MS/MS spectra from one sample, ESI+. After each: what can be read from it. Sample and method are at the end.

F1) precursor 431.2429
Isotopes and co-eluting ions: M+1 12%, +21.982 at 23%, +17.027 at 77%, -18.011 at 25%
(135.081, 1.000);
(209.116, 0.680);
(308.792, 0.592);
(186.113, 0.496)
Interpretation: Best ion formula, uncertain: C25H35O6+. A better scan would help confirm this. RT = 3.7 min

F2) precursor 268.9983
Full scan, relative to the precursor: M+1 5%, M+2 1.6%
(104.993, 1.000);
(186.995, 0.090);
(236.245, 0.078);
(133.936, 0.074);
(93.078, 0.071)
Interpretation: Probably not a sample metabolite as such: salt cluster ion, C6H9O6Na4+. A better scan would help confirm this. RT = 3.7 min

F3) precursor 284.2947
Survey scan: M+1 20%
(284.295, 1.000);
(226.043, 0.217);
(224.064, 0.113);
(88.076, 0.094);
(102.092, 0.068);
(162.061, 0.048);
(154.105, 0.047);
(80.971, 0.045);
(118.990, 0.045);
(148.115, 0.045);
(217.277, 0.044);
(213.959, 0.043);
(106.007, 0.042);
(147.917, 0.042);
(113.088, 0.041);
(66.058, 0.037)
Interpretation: Best ion formula, uncertain: C18H38NO+. RT = 3.7 min

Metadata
Species: Homo sapiens
Acquired on: Thermo Scientific Q Exactive Orbitrap
Material: cerebrospinal fluid
Clinical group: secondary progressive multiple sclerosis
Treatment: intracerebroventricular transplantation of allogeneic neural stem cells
Time: 6 months after transplantation
Method: lipidomics positive mode
Run details: time group: FU6
Project: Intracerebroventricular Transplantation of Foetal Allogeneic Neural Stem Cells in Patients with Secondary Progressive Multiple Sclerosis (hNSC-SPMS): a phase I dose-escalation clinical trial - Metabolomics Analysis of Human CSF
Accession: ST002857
